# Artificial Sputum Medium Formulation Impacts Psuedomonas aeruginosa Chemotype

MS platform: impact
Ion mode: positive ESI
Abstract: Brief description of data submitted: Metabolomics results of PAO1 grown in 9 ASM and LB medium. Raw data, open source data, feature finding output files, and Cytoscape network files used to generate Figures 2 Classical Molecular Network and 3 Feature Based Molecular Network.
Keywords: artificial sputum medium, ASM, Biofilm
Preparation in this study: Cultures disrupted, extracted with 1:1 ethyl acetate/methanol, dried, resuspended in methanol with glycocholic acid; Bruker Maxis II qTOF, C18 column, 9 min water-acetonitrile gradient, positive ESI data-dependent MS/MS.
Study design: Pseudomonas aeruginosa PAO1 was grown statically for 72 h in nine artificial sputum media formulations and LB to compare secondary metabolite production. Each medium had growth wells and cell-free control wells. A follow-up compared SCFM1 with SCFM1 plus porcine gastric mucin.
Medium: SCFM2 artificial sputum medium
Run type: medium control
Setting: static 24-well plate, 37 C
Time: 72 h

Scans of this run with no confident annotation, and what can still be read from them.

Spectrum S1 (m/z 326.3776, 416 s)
1) 85.1011: 0.6
2) 184.2049: 2.1 (C12H26N+)
3) 186.2207: 20.8 (C12H28N+)
4) 187.2238: 3.0
5) 326.3773: 100.0 (precursor)
Interpretation: [M]+ of C22H48N; probably Didecyl-dimethylammonium, CCCCCCCCCC[N+](C)(C)CCCCCCCCCC or a near isomer. Class: Organonitrogen compounds. Confidence 0.81.
Structure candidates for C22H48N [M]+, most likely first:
Didecyl-dimethylammonium, CCCCCCCCCC[N+](C)(C)CCCCCCCCCC, p=0.81
none of these, p=0.19

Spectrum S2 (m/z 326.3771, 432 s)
1) 85.1026: 0.6
2) 121.0122: 0.7
3) 184.2049: 2.0 (C12H26N+)
4) 186.2206: 21.8 (C12H28N+)
5) 187.2231: 2.9
6) 326.3769: 100.0 (precursor)
Interpretation: [M]+ of C22H48N; probably Didecyl-dimethylammonium, CCCCCCCCCC[N+](C)(C)CCCCCCCCCC or a near isomer. Class: Organonitrogen compounds. Confidence 0.81.
Structure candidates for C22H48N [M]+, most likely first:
Didecyl-dimethylammonium, CCCCCCCCCC[N+](C)(C)CCCCCCCCCC, p=0.81
none of these, p=0.19

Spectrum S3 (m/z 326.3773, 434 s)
1) 184.2058: 1.4 (C12H26N+)
2) 186.2207: 23.7 (C12H28N+)
3) 187.2246: 2.7
4) 326.3773: 100.0 (precursor)
Interpretation: [M]+ of C22H48N; probably Didecyl-dimethylammonium, CCCCCCCCCC[N+](C)(C)CCCCCCCCCC or a near isomer. Class: Organonitrogen compounds. Confidence 0.81.
Structure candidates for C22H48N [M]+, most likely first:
Didecyl-dimethylammonium, CCCCCCCCCC[N+](C)(C)CCCCCCCCCC, p=0.81
none of these, p=0.19

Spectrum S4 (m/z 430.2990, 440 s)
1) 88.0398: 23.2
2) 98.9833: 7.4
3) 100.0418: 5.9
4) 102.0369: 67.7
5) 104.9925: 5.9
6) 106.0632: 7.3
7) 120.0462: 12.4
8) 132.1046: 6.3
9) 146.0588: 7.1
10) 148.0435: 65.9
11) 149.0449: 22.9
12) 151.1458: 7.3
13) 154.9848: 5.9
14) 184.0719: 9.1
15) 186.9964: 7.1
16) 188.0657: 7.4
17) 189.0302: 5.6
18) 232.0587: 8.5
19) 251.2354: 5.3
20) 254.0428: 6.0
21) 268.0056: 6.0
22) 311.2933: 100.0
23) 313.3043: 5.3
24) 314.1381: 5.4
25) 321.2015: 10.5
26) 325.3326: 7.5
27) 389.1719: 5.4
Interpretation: Ranked ion formulas (unconfirmed): C23H44NO4S+, score 0.10.

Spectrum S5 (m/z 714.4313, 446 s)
1) 86.0980: 5.8
2) 99.0445: 5.3 (C5H7O2+)
3) 146.9831: 28.3 (C4H4O4P+)
4) 184.0720: 16.7
5) 195.0956: 4.8
6) 227.1263: 7.1
7) 228.1292: 4.7
8) 232.0612: 6.2 (C12H10NO4+)
9) 244.1420: 5.2
10) 249.1131: 10.8 (C14H17O4+)
11) 287.0999: 5.0 (C11H21NaO5P+)
12) 383.2260: 4.7
13) 406.2194: 5.1
14) 428.7049: 4.6
15) 452.7400: 5.5
16) 531.3138: 5.1
17) 531.3661: 100.0
18) 531.4807: 4.6
19) 532.3679: 45.0
20) 533.3788: 12.1
21) 577.5338: 5.5
22) 605.5446: 4.6
23) 606.8388: 5.8
24) 621.3595: 4.6
25) 627.0828: 6.1
26) 655.3621: 45.4
27) 656.3625: 19.4
28) 714.4286: 56.3 (precursor)
Interpretation: Best ion formula, uncertain: C35H66NNaO10P+.

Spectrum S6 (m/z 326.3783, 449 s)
1) 71.0850: 2.4 (C5H11+)
2) 98.9835: 1.8
3) 104.9925: 1.3
4) 106.0372: 1.6
5) 121.0158: 4.8
6) 135.0818: 1.6
7) 137.0075: 2.1
8) 139.0147: 1.3
9) 161.0962: 2.1
10) 163.0606: 1.4
11) 167.0083: 1.6
12) 167.1427: 1.3
13) 172.0383: 1.2
14) 183.0631: 1.4
15) 186.2209: 20.7 (C12H28N+)
16) 187.2225: 1.9
17) 193.0253: 1.3
18) 196.9360: 1.3
19) 216.9970: 1.2
20) 220.0974: 1.4
21) 229.1051: 1.2
22) 231.0774: 1.2
23) 244.1273: 1.3
24) 264.2361: 1.2
25) 265.0014: 1.8
26) 326.3774: 100.0 (precursor)
Interpretation: [M]+ of C22H48N; a weak lead is Didecyl-dimethylammonium, CCCCCCCCCC[N+](C)(C)CCCCCCCCCC or something close to it. Class: Organonitrogen compounds. Confidence 0.58.
Structure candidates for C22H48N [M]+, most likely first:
Didecyl-dimethylammonium, CCCCCCCCCC[N+](C)(C)CCCCCCCCCC, p=0.58
none of these, p=0.42

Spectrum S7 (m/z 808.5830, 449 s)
1) 83.0857: 4.2 (C6H11+)
2) 86.0956: 11.9 (C5H12N+)
3) 87.0980: 4.9
4) 146.9822: 97.8 (C2H5NaO4P+)
5) 180.1057: 4.4
6) 204.0831: 4.8 (C6H15NNaO5+)
7) 232.0718: 4.5
8) 237.1041: 4.8
9) 311.1512: 4.2
10) 325.1093: 5.4
11) 427.7635: 4.6
12) 445.2711: 8.6
13) 467.2487: 6.9
14) 480.2327: 4.6
15) 508.8503: 4.8
16) 516.7615: 5.0
17) 585.0603: 4.0
18) 603.5343: 10.3
19) 604.5428: 23.2
20) 605.5544: 7.1
21) 625.5233: 35.0
22) 626.5215: 27.3
23) 626.6178: 6.2
24) 627.5212: 6.1
25) 747.0140: 4.6
26) 749.5117: 46.7 (C41H75NaO8P+ (C3H9N lost))
27) 750.5109: 14.8 (C41H76NaO8P+•)
28) 808.5825: 100.0 (precursor)
Interpretation: Ion formula C44H84NNaO8P+; adduct and structure open. Class: Glycerophospholipids. Confidence 0.95.

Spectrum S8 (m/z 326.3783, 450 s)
1) 80.9487: 4.0
2) 84.0832: 1.8
3) 104.9899: 2.5
4) 121.0142: 3.5
5) 135.0414: 1.9
6) 143.0623: 2.1
7) 145.0501: 2.7
8) 166.0331: 2.0
9) 175.0206: 2.2
10) 184.2085: 3.9
11) 184.9828: 2.3
12) 185.0792: 2.1
13) 186.2202: 31.3 (C12H28N+)
14) 187.1151: 2.3
15) 187.2253: 6.1
16) 194.1885: 1.9
17) 223.9795: 2.9
18) 231.0821: 1.8
19) 239.0740: 2.2
20) 242.0385: 1.9
21) 268.3023: 1.7
22) 283.1049: 1.8
23) 326.3772: 100.0 (precursor)
Interpretation: [M]+ of C22H48N; probably Didecyl-dimethylammonium, CCCCCCCCCC[N+](C)(C)CCCCCCCCCC or a near isomer. Class: Organonitrogen compounds. Confidence 0.82.
Structure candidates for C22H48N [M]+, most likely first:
Didecyl-dimethylammonium, CCCCCCCCCC[N+](C)(C)CCCCCCCCCC, p=0.34
none of these, p=0.66
